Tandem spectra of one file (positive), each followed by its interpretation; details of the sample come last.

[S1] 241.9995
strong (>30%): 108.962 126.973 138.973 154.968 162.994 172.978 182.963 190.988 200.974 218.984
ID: Reads as inorganic or metal-containing ion. Elutes at 0.2 min.

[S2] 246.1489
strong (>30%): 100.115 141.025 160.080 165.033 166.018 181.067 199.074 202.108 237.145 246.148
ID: Ion formula probably C15H20NO2+. A better scan would help confirm this. Much of the strong signal is not assigned to this ion. Elutes at 2.0 min.

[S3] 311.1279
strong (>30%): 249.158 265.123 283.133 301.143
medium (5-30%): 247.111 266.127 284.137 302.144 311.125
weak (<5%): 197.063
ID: Ion formula probably C19H19O4+. Elutes at 2.0 min.

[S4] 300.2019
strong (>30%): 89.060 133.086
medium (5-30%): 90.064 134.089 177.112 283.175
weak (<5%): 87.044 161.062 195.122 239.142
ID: Likely Hexaethylene glycol, OCCOCCOCCOCCOCCOCCO (C12H26O7, [M+NH4]+). A better scan would help confirm this. Elutes at 2.6 min.
Peak assignments: m/z 89.060 C4H9O2+ from *CCOCCO | m/z 133.086 C6H13O3+ from *CCOCCOCCO | m/z 283.175 C12H27O7+ loss of NH3
Ranked candidates for C12H26O7 [M+NH4]+: Hexaethylene glycol, OCCOCCOCCOCCOCCOCCO: 84% | none of these: 16%

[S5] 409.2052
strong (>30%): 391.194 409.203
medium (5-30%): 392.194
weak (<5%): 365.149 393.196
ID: Ion formula probably C23H29N4OS+. A better scan would help confirm this. Elutes at 2.9 min.
Peak assignments: m/z 391.194 C23H27N4S+ loss of H2O | m/z 409.203 C23H29N4OS+ precursor

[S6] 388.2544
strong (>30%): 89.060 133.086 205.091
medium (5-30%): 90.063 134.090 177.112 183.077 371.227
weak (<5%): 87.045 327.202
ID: Likely Octaethylene glycol, OCCOCCOCCOCCOCCOCCOCCOCCO (C16H34O9, [M+NH4]+). Elutes at 3.0 min.
Peak assignments: m/z 89.060 C4H9O2+ from *CCOCCO | m/z 133.086 C6H13O3+ from *CCOCCOCCO | m/z 177.112 C8H17O4+ from *CCOCCOCCOCCO | m/z 371.227 C16H35O9+ loss of NH3
Ranked candidates for C16H34O9 [M+NH4]+: Octaethylene glycol, OCCOCCOCCOCCOCCOCCOCCOCCO: 88% | none of these: 12%

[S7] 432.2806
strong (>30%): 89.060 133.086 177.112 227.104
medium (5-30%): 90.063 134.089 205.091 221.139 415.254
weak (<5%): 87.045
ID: Likely Nonaethylene glycol, OCCOCCOCCOCCOCCOCCOCCOCCOCCO (C18H38O10, [M+NH4]+). Likely class: Organooxygen compounds. Elutes at 3.1 min.
Peak assignments: m/z 87.045 C4H7O2+ | m/z 89.060 C4H9O2+ from *CCOCCO | m/z 133.086 C6H13O3+ from *CCOCCOCCO | m/z 177.112 C8H17O4+ from *CCOCCOCCOCCO | m/z 221.139 C10H21O5+ from *CCOCCOCCOCCOCCO | m/z 415.254 C18H39O10+ loss of NH3
Ranked candidates for C18H38O10 [M+NH4]+: Nonaethylene glycol, OCCOCCOCCOCCOCCOCCOCCOCCOCCO: 86% | none of these: 14%

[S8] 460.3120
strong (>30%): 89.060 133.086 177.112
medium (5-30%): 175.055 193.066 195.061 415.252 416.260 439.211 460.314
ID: [M+NH4]+ of C20H42O10; best candidate, uncertain: PEG-10EO, CCOCCOCCOCCOCCOCCOCCOCCOCCOCCO. Elutes at 3.1 min.
Peak assignments: m/z 89.060 C4H9O2+ | m/z 133.086 C6H13O3+ | m/z 177.112 C8H17O4+ | m/z 415.252 C18H39O10+ loss of C2H7N | m/z 460.314 C20H46NO10+ precursor
Ranked candidates for C20H42O10 [M+NH4]+: PEG-10EO, CCOCCOCCOCCOCCOCCOCCOCCOCCOCCO: 51% | none of these: 49%

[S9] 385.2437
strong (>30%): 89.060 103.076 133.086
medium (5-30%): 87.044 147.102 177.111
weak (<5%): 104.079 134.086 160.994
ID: [M+H]+ of C17H36O9; best candidate, uncertain: COCCOCCOCCOCCOCCOCCOCCOCCO. Elutes at 3.3 min.
Peak assignments: m/z 87.044 C4H7O2+ | m/z 89.060 C4H9O2+ | m/z 103.076 C5H11O2+ | m/z 133.086 C6H13O3+ | m/z 147.102 C7H15O3+ | m/z 160.994 CH5O9+ | m/z 177.111 C8H17O4+
Ranked candidates for C17H36O9 [M+H]+: COCCOCCOCCOCCOCCOCCOCCOCCO: 67% | none of these: 33%

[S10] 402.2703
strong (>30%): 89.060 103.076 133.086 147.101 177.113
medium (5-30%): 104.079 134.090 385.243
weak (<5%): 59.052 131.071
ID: Likely COCCOCCOCCOCCOCCOCCOCCOCCO (C17H36O9, [M+NH4]+). Elutes at 3.3 min.
Peak assignments: m/z 89.060 C4H9O2+ | m/z 103.076 C5H11O2+ from *CCOCCOC | m/z 131.071 C6H11O3+ | m/z 133.086 C6H13O3+ | m/z 147.101 C7H15O3+ from *CCOCCOCCOC | m/z 177.113 C8H17O4+ | m/z 385.243 C17H37O9+ loss of NH3
Ranked candidates for C17H36O9 [M+NH4]+: COCCOCCOCCOCCOCCOCCOCCOCCO: 77% | none of these: 23%

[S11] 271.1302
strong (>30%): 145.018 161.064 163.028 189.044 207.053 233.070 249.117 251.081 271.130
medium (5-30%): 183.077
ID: Likely calcium adduct ion: CaC9H24N2O3Na+. Elutes at 3.4 min.

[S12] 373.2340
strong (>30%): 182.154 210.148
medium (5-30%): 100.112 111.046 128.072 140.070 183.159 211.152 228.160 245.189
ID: Likely O=C(O)CCCCC(=O)NCCCCCCNC(=O)CCCCC(=O)O (C18H32N2O6, [M+H]+). Elutes at 3.4 min.
Peak assignments: m/z 100.112 C6H14N+ | m/z 140.070 C7H10NO2+ | m/z 182.154 C11H20NO+ | m/z 210.148 C12H20NO2+ | m/z 228.160 C12H22NO3+ from *CCCCCCNC(=O)CCCCC(=O)O | m/z 245.189 C17H25O+
Ranked candidates for C18H32N2O6 [M+H]+: O=C(O)CCCCC(=O)NCCCCCCNC(=O)CCCCC(=O)O: 78% | none of these: 22%

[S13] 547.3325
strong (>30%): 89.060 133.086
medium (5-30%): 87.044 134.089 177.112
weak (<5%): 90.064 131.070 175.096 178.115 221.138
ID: Likely dodecaethylene glycol, OCCOCCOCCOCCOCCOCCOCCOCCOCCOCCOCCOCCO (C24H50O13, [M+H]+). Elutes at 3.4 min.
Peak assignments: m/z 87.044 C4H7O2+ | m/z 89.060 C4H9O2+ from *CCOCCO | m/z 131.070 C6H11O3+ | m/z 133.086 C6H13O3+ from *CCOCCOCCO | m/z 177.112 C8H17O4+ from *CCOCCOCCOCCO
Ranked candidates for C24H50O13 [M+H]+: dodecaethylene glycol, OCCOCCOCCOCCOCCOCCOCCOCCOCCOCCOCCOCCO: 83% | none of these: 17%

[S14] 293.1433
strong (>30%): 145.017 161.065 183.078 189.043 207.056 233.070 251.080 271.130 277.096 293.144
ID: Likely calcium adduct ion: CaC15H25O3+. Elutes at 3.5 min.

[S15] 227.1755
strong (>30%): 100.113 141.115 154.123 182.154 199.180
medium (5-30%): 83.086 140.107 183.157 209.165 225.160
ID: [M+H]+ of C12H22N2O2; best candidate, uncertain: 1,8-diazacyclotetradecane-2,7-dione, O=C1CCCCC(=O)NCCCCCCN1. Elutes at 3.6 min.
Peak assignments: m/z 83.086 C6H11+ | m/z 100.113 C6H14N+ | m/z 140.107 C8H14NO+ loss of C4H9NO | m/z 154.123 C9H16NO+ loss of C3H7NO | m/z 182.154 C11H20NO+ loss of CH3NO | m/z 199.180 C11H23N2O+ loss of CO | m/z 209.165 C12H21N2O+ loss of H2O
Ranked candidates for C12H22N2O2 [M+H]+: 1,8-diazacyclotetradecane-2,7-dione, O=C1CCCCC(=O)NCCCCCCN1: 58% | none of these: 42%

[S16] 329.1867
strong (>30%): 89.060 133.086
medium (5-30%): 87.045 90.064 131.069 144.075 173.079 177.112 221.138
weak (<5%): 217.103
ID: Fragments with one fitting formula: 133.086 C6H13O3+, 87.045 C4H7O2+. Commonly read as 133.086 (polyethylene glycol unit), though other structures fit. Elutes at 3.6 min.

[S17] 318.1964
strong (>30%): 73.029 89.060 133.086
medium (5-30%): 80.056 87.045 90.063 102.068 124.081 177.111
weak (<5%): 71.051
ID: Fragments with one fitting formula: 89.060 C4H9O2+. Commonly read as 89.060 (polyethylene glycol unit), though other structures fit. Elutes at 3.6 min.

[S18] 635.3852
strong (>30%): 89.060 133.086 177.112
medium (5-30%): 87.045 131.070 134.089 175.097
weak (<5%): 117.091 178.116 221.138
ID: Likely HO-PEG14-OH, OCCOCCOCCOCCOCCOCCOCCOCCOCCOCCOCCOCCOCCOCCO (C28H58O15, [M+H]+). Elutes at 3.6 min.
Peak assignments: m/z 87.045 C4H7O2+ | m/z 89.060 C4H9O2+ from *CCOCCO | m/z 131.070 C6H11O3+ | m/z 133.086 C6H13O3+ from *CCOCCOCCO | m/z 175.097 C8H15O4+ | m/z 177.112 C8H17O4+ from *CCOCCOCCOCCO | m/z 221.138 C10H21O5+ from *CCOCCOCCOCCOCCO
Ranked candidates for C28H58O15 [M+H]+: HO-PEG14-OH, OCCOCCOCCOCCOCCOCCOCCOCCOCCOCCOCCOCCOCCOCCO: 82% | none of these: 18%

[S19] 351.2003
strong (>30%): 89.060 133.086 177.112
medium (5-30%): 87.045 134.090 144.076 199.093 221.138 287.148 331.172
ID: Ranked ion formulas (unconfirmed): C16H31O8+, score 0.18. Fragments with one fitting formula: 133.086 C6H13O3+, 89.060 C4H9O2+. Commonly read as 133.086 (polyethylene glycol unit), 89.060 (polyethylene glycol unit), though other structures fit. Elutes at 3.7 min.

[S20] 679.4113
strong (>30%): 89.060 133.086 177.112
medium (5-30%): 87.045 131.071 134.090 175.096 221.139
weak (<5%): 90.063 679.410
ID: [M+H]+ of C30H62O16; best candidate, uncertain: HO-PEG15-OH, OCCOCCOCCOCCOCCOCCOCCOCCOCCOCCOCCOCCOCCOCCOCCO. Elutes at 3.7 min.
Peak assignments: m/z 87.045 C4H7O2+ | m/z 89.060 C4H9O2+ | m/z 131.071 C6H11O3+ | m/z 133.086 C6H13O3+ | m/z 175.096 C8H15O4+ | m/z 177.112 C8H17O4+ | m/z 221.139 C10H21O5+ | m/z 679.410 C30H63O16+ precursor
Ranked candidates for C30H62O16 [M+H]+: HO-PEG15-OH, OCCOCCOCCOCCOCCOCCOCCOCCOCCOCCOCCOCCOCCOCCOCCO: 69% | none of these: 31%

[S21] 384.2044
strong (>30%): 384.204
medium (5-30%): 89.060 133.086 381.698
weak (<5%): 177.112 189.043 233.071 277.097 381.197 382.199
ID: Fragments with one fitting formula: 133.086 C6H13O3+, 89.060 C4H9O2+. Commonly read as 133.086 (polyethylene glycol unit), 89.060 (polyethylene glycol unit), though other structures fit. Elutes at 3.7 min.

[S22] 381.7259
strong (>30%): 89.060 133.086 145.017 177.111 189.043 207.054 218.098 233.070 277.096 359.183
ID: Fragments with one fitting formula: 133.086 C6H13O3+, 89.060 C4H9O2+. Commonly read as 133.086 (polyethylene glycol unit), 89.060 (polyethylene glycol unit), though other structures fit. Elutes at 3.8 min.

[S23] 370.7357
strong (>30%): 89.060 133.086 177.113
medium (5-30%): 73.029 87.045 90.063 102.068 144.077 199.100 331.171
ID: Fragments with one fitting formula: 133.086 C6H13O3+, 73.029 C3H5O2+. Commonly read as 133.086 (polyethylene glycol unit), though other structures fit. Elutes at 3.8 min.

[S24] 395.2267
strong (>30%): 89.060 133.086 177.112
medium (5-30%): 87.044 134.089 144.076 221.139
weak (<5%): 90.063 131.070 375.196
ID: Likely magnesium adduct ion: MgC18H33N3O5+. Elutes at 3.8 min.

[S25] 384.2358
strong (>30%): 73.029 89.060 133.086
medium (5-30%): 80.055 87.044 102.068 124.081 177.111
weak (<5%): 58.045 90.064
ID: Fragments with one fitting formula: 133.086 C6H13O3+, 87.044 C4H7O2+. Commonly read as 133.086 (polyethylene glycol unit), though other structures fit. Elutes at 3.8 min.

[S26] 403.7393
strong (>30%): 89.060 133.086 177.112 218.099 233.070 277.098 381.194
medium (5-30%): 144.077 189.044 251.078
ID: Fragments with one fitting formula: 144.077 C5H10N3O2+, 133.086 C6H13O3+, 89.060 C4H9O2+. Commonly read as 133.086 (polyethylene glycol unit), 89.060 (polyethylene glycol unit), though other structures fit. Elutes at 3.8 min.

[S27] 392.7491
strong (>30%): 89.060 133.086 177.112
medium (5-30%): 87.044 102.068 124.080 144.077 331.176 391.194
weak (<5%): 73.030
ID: Fragments with one fitting formula: 144.077 C5H10N3O2+, 133.086 C6H13O3+, 87.044 C4H7O2+. Commonly read as 133.086 (polyethylene glycol unit), though other structures fit. Elutes at 3.8 min.

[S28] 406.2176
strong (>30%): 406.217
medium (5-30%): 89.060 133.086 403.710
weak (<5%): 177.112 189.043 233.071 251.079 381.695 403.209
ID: Fragments with one fitting formula: 133.086 C6H13O3+, 89.060 C4H9O2+. Commonly read as 133.086 (polyethylene glycol unit), 89.060 (polyethylene glycol unit), though other structures fit. Elutes at 3.8 min.

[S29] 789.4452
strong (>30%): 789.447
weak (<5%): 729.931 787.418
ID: Ion formula probably C34H70NaO18+. A better scan would help confirm this. Elutes at 3.8 min.

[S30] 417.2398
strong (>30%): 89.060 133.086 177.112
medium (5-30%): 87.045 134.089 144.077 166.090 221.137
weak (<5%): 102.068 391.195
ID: Likely magnesium adduct ion: MgC13H37N4O9+. Elutes at 3.9 min.

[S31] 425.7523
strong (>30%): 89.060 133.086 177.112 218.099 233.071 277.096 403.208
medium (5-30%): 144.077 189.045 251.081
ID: Fragments with one fitting formula: 133.086 C6H13O3+, 89.060 C4H9O2+. Commonly read as 133.086 (polyethylene glycol unit), 89.060 (polyethylene glycol unit), though other structures fit. Elutes at 3.9 min.

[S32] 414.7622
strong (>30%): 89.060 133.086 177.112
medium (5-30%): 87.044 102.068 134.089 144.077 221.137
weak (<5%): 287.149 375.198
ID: Fragments with one fitting formula: 144.077 C5H10N3O2+, 133.086 C6H13O3+, 89.060 C4H9O2+, 87.044 C4H7O2+. Commonly read as 133.086 (polyethylene glycol unit), 89.060 (polyethylene glycol unit), though other structures fit. Elutes at 3.9 min.

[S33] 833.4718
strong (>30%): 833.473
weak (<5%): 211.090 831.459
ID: Ion formula probably C36H74NaO19+. A better scan would help confirm this. Elutes at 3.9 min.

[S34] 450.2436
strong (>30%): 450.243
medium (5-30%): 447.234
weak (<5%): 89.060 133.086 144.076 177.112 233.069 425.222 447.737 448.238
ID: Fragments with one fitting formula: 144.076 C5H10N3O2+, 133.086 C6H13O3+. Commonly read as 133.086 (polyethylene glycol unit), though other structures fit. Elutes at 3.9 min.

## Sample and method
Source given for the study: Marine Sediment
MS platform: impact
Method: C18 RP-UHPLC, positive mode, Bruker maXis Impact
Extract: 50% methanol
Material: marine reef sediment
Dataset: SEED Sediment Samples Dec 2018
Keywords: Marine Sediment, Reef, Soil
